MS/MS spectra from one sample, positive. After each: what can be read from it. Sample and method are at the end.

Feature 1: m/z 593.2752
55.0543 4 <C4H7+>;
67.0542 12 <C5H7+>;
69.0698 3 <C5H9+>;
79.0542 10 <C6H7+>;
81.0696 13 <C6H9+>;
83.0854 4 <C6H11+>;
93.0699 11 <C7H9+>;
95.0854 11 <C7H11+>;
97.1013 5 <C7H13+>;
105.0696 3 <C8H9+>;
107.0854 6 <C8H11+>;
109.1012 7 <C8H13+>;
119.0852 3 <C9H11+>;
121.1015 4 <C9H13+>;
135.1162 3 <C10H15+>;
136.1272 3;
147.1175 3 <C11H15+>;
149.8688 3;
196.9788 3;
279.2296 4 <C16H32NaO2+>;
295.2222 3;
320.6880 3;
417.2078 4;
431.1849 9;
433.2360 4;
445.2006 9;
446.2087 4;
447.2190 8;
460.2245 14 <C29H32O5+•>;
461.2318 9;
463.7685 4;
505.2246 7;
533.2549 33 <C32H37O7+>;
557.4561 4;
570.5194 3;
593.2748 100 <C32H42NaO9+ precursor>
Assignment: Best ion formula, uncertain: C32H42NaO9+. A better scan would help confirm this. Elutes at 520 s.
Chance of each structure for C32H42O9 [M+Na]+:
  CC(=O)OC1OC(C)(C2CC(C)C(C)C(=O)O2)C2CCC3C4CC5OC56C(OC(C)=O)C=CC(=O)C6(C)C4CCC132 7%
  CC(=O)OCC1=C(C)CC(C(C)C2CCC3C4CC5OC56C(OC(C)=O)C=CC(=O)C6(CO)C4CCC23C)OC1=O 4%
  CC(=O)OC1CC(CC(O)CCCCCCC=CCCc2ccc3c(c2)OCO3)OC2(C1)CC1OC(=O)C=CC1O2 4%
  other 85%

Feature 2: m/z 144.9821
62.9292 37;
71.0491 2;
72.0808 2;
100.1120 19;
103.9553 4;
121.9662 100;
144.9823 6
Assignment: Reads as inorganic or metal-containing ion. Elutes at 521 s.

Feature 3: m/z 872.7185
55.0544 42 <C4H7+>;
57.0701 10 <C4H9+>;
67.0542 66 <C5H7+>;
69.0699 56 <C5H9+>;
71.0491 10 <C4H7O+>;
79.0541 24 <C6H7+>;
81.0698 100 <C6H9+>;
83.0854 34 <C6H11+>;
93.0698 35 <C7H9+>;
95.0854 85 <C7H11+>;
97.0648 9 <C6H9O+>;
97.1011 30 <C7H13+>;
105.0698 16 <C8H9+>;
107.0854 22 <C8H11+>;
109.1011 47 <C8H13+>;
111.0805 9 <C7H11O+>;
111.1168 13 <C8H15+>;
119.0854 18 <C9H11+>;
121.1010 31 <C9H13+>;
123.1168 17 <C9H15+>;
133.1010 18 <C10H13+>;
135.1166 28 <C10H15+>;
137.1329 10 <C10H17+>;
147.1167 11 <C11H15+>;
161.1324 16 <C12H17+>;
217.1950 21 <C16H25+>;
235.2052 36 <C16H27O+>;
243.2102 10 <C18H27+>;
253.2160 72 <C16H29O2+>;
261.2206 15 <C18H29O+>;
271.2268 35 <C16H31O3+>;
279.2317 66 <C18H31O2+>;
297.2421 66 <C18H33O3+>;
315.2525 22 <C18H35O4+>;
567.4615 35 <C34H63O6+>;
837.6843 20 <C50H93O9+>
Assignment: Best ion formula, uncertain: C50H98NO10+. Elutes at 522 s.

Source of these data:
Sample origin: Mus musculus
MS platform: Q Exactive
Sample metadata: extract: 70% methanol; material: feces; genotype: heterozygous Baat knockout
Data set: BAAT knockout mouse metabolome
